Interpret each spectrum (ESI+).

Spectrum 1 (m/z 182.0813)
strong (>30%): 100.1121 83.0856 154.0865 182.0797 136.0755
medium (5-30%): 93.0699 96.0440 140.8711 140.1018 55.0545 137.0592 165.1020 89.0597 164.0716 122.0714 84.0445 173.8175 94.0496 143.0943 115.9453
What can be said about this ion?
Ion formula C9H12NO3+; adduct and structure open. (p = 1.00). Eluted at 4.8 min.
Ranked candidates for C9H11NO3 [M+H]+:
- Tyrosine, NC(Cc1ccc(O)cc1)C(=O)O (0.13)
- CC12C(=O)N=C(O)C1C1CCC2O1 (0.05)
- something else (0.82)
Peak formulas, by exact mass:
- 55.0545: C4H7+
- 83.0856: C6H11+ loss of C3HNO3
- 84.0445: C4H6NO+ loss of C5H6O2
- 89.0597: C4H9O2+ loss of C5H3NO
- 93.0699: C7H9+ loss of C2H3NO3
- 94.0496: C2H8NO3+ loss of C7H4
- 96.0440: C5H6NO+ loss of C4H6O2
- 136.0755: C8H10NO+ loss of CH2O2
- 137.0592: C8H9O2+ loss of CH3NO
- 154.0865: C8H12NO2+ loss of CO
- 164.0716: C9H10NO2+ loss of H2O
- 182.0797: C9H12NO3+ (precursor)

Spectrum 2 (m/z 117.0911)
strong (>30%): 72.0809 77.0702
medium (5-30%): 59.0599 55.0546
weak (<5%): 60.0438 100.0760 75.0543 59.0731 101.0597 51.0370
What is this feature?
C6H13O2+; most likely C6H12O2 as [M+H]+. No structure assigned. Much of the strong signal is not assigned to this ion. Eluted at 3.2 min.

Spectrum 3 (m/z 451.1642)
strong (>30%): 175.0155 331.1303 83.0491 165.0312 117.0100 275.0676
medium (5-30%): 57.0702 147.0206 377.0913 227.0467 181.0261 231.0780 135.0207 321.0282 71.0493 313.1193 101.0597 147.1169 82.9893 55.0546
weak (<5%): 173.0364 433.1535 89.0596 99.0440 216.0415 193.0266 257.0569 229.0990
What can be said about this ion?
Ion formula probably C19H33O8P2+. (p = 0.61). Eluted at 3.3 min.
Peak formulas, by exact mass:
- 55.0546: C4H7+
- 57.0702: C4H9+
- 71.0493: C4H7O+
- 82.9893: H4O3P+
- 83.0491: C5H7O+
- 101.0597: C5H9O2+
- 135.0207: C4H8O3P+
- 147.0206: C5H8O3P+
- 147.1169: C11H15+
- 165.0312: C5H10O4P+
- 173.0364: C7H10O3P+
- 175.0155: C6H8O4P+
- 181.0261: C5H10O5P+
- 227.0467: C10H12O4P+
- 231.0780: C10H16O4P+
- 313.1193: C15H22O5P+
- 321.0282: C11H15O7P2+
- 377.0913: C15H23O7P2+ loss of C4H10O

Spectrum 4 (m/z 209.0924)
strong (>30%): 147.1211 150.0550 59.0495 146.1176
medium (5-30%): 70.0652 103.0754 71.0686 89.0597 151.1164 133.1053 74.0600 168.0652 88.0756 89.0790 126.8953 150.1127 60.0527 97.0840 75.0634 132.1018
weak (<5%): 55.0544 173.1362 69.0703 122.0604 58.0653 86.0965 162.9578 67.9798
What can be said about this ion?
Ion formula probably C10H13N2O3+. The call may need more than this one scan. (p = 0.69). Eluted at 4.6 min.
Peak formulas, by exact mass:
- 55.0544: C4H7+
- 59.0495: C3H7O+
- 70.0652: C4H8N+
- 74.0600: C3H8NO+
- 88.0756: C4H10NO+
- 89.0597: C4H9O2+
- 150.0550: C8H8NO2+ loss of C2H5NO
- 168.0652: C8H10NO3+ loss of C2H3N

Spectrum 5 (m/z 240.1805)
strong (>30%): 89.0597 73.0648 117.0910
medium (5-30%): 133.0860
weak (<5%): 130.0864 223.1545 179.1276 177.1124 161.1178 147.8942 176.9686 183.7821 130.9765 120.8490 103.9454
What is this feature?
[M+NH4]+ of C10H22O5, probably 3,6,9,12-Tetraoxatetradecan-1-ol, CCOCCOCCOCCOCCO. (p = 0.75). Eluted at 3.1 min.
Ranked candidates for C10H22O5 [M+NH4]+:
- 3,6,9,12-Tetraoxatetradecan-1-ol, CCOCCOCCOCCOCCO (0.75)
- something else (0.25)
Peak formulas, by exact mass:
- 73.0648: C4H9O+ (*CCOCC)
- 89.0597: C4H9O2+
- 117.0910: C6H13O2+ (*CCOCCOCC)

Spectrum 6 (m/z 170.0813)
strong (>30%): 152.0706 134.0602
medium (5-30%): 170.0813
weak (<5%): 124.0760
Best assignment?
[M+H]+ of C8H11NO3; probably pyridoxine, Cc1ncc(CO)c(CO)c1O or a near isomer. (p = 0.85). Eluted at 4.5 min.
Ranked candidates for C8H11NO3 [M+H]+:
- pyridoxine, Cc1ncc(CO)c(CO)c1O (0.45)
- something else (0.55)
Peak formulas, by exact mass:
- 134.0602: C8H8NO+ loss of 2 H2O
- 152.0706: C8H10NO2+ loss of H2O
- 170.0813: C8H12NO3+ (precursor)

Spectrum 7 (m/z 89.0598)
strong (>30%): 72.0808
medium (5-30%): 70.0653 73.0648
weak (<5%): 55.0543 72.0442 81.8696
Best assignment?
C4H9O2+; most likely C4H8O2 as [M+H]+. No structure assigned. Much of the strong signal is not assigned to this ion. Eluted at 4.8 min.

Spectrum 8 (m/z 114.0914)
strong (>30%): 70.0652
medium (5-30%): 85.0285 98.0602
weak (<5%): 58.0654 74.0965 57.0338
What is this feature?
C6H12NO+; most likely C6H11NO as [M+H]+. No structure assigned. (p = 0.87). Eluted at 3.9 min.
Ranked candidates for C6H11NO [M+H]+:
- 2,4,5-trimethyl-2,5-dihydro-1,3-oxazole, CC1=NC(C)OC1C (0.18)
- something else (0.82)
Peak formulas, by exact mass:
- 70.0652: C4H8N+ loss of C2H4O
- 98.0602: C5H8NO+ loss of CH4

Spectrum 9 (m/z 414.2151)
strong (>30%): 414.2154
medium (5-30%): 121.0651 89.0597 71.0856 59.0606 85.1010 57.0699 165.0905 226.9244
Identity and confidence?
[M+K]+ of C21H33N3O3; best candidate, uncertain: CC(C)(C)C(=O)Nc1cc(NC(=O)C(C)(C)C)cc(NC(=O)C(C)(C)C)c1. Another ion of the same compound would help confirm this. (p = 0.55). Eluted at 2.6 min.
Peak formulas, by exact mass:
- 57.0699: C4H9+
- 59.0606: C2H7N2+
- 71.0856: C5H11+
- 85.1010: C6H13+
- 121.0651: C8H9O+
- 165.0905: C10H13O2+
- 414.2154: C21H33KN3O3+ (precursor)

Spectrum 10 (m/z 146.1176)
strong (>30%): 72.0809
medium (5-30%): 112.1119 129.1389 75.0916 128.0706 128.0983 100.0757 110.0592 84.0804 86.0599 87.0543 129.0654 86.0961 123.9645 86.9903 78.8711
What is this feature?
Ion formula probably C7H16NO2+. The call may need more than this one scan. (p = 0.84). Eluted at 2.8 min.
Peak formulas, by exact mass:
- 72.0809: C4H10N+ loss of C3H6O2
- 84.0804: C5H10N+ loss of C2H6O2
- 86.0599: C4H8NO+ loss of C3H8O
- 86.0961: C5H12N+ loss of C2H4O2
- 100.0757: C5H10NO+ loss of C2H6O

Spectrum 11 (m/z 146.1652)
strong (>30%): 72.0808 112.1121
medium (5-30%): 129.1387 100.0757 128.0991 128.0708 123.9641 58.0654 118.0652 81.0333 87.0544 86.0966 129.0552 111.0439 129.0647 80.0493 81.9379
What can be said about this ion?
[M+H]+ of C7H19N3; probably spermidine, NCCCCNCCCN or a near isomer. (p = 0.89). Eluted at 2.8 min.
Ranked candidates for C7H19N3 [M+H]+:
- spermidine, NCCCCNCCCN (0.45)
- something else (0.55)
Peak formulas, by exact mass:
- 58.0654: C3H8N+ loss of C4H12N2
- 72.0808: C4H10N+ loss of C3H10N2
- 86.0966: C5H12N+ loss of C2H8N2
- 129.1387: C7H17N2+ loss of NH3

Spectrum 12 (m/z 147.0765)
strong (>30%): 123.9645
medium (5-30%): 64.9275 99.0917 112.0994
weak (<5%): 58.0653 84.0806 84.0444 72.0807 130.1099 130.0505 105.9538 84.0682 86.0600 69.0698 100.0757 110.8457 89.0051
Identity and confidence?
C5H11N2O3+; most likely C5H10N2O3 as [M+H]+. No structure assigned. Much of the strong signal is not assigned to this ion. Eluted at 3.0 min.

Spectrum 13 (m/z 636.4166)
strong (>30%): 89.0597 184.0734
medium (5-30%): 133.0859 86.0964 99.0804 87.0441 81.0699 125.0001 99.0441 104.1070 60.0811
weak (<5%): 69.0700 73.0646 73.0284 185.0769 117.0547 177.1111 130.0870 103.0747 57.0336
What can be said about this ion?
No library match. No confident formula. Fragments with one fitting formula: 133.0859 C6H13O3+, 104.1070 C5H14NO+, 99.0804 C6H11O+, 99.0441 C5H7O2+, 89.0597 C4H9O2+, 87.0441 C4H7O2+, 86.0964 C5H12N+, 81.0699 C6H9+, 60.0811 C3H10N+. Eluted at 3.3 min.

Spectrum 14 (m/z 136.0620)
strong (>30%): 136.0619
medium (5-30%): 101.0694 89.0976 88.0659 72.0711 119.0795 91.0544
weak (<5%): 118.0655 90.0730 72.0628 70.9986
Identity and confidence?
Ion formula C5H6N5+; adduct and structure open. This scan alone may not settle the call. Eluted at 5.0 min.

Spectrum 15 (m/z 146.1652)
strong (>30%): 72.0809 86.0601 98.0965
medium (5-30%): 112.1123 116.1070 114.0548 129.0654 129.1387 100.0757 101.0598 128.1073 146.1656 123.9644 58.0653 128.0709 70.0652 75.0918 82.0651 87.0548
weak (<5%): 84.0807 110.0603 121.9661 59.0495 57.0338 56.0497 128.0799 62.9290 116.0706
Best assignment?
[M+H]+ of C7H19N3; best candidate, uncertain: spermidine, NCCCCNCCCN. Eluted at 3.4 min.

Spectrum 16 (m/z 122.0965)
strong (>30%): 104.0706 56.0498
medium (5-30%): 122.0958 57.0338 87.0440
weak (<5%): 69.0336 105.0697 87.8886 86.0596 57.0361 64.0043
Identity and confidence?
Ion formula C8H12N+; adduct and structure open. Eluted at 4.4 min.

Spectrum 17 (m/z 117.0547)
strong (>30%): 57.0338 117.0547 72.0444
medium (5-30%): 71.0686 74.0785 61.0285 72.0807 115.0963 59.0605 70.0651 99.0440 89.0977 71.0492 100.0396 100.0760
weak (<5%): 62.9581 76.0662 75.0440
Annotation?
C5H9O3+; most likely C5H8O3 as [M+H]+. No structure assigned. Eluted at 2.9 min.

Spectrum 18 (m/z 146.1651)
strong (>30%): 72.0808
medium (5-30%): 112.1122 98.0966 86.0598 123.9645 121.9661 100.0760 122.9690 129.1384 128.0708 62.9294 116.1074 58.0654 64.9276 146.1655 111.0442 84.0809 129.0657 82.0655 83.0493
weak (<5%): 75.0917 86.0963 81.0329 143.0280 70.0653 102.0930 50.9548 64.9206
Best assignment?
Ion formula C7H20N3+; adduct and structure open. This scan alone may not settle the call. Eluted at 4.4 min.

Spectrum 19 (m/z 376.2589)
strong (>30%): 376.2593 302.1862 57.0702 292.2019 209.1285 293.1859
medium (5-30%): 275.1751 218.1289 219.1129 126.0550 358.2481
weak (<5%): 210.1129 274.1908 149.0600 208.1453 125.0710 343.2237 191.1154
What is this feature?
[M+H]+ of C21H33N3O3, probably CC(C)(C)C(=O)Nc1cc(NC(=O)C(C)(C)C)cc(NC(=O)C(C)(C)C)c1. (p = 0.75). Eluted at 2.6 min.
Ranked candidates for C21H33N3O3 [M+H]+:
- CC(C)(C)C(=O)Nc1cc(NC(=O)C(C)(C)C)cc(NC(=O)C(C)(C)C)c1 (0.75)
- something else (0.25)
Peak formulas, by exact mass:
- 57.0702: C4H9+ (*C(C)(C)C)
- 126.0550: C6H8NO2+
- 209.1285: C11H17N2O2+
- 210.1129: C11H16NO3+
- 218.1289: C12H16N3O+
- 219.1129: C12H15N2O2+
- 274.1908: C16H24N3O+
- 275.1751: C16H23N2O2+ (*c1cc(NC(=O)C(C)(C)C)cc(NC(=O)C(C)(C)C)c1)
- 292.2019: C16H26N3O2+ (*Nc1cc(NC(=O)C(C)(C)C)cc(NC(=O)C(C)(C)C)c1)
- 293.1859: C16H25N2O3+ loss of C5H9N
- 302.1862: C17H24N3O2+ loss of C4H10O
- 358.2481: C21H32N3O2+ loss of H2O
- 376.2593: C21H34N3O3+ (precursor)

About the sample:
Source: Mus musculus
Acquired on: Q Exactive
This injection: method: Q Exactive; 13C6-glucose labelling; material: bone marrow-derived macrophages
Data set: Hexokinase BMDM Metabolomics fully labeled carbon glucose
Tags: Hexokinase
MassIVE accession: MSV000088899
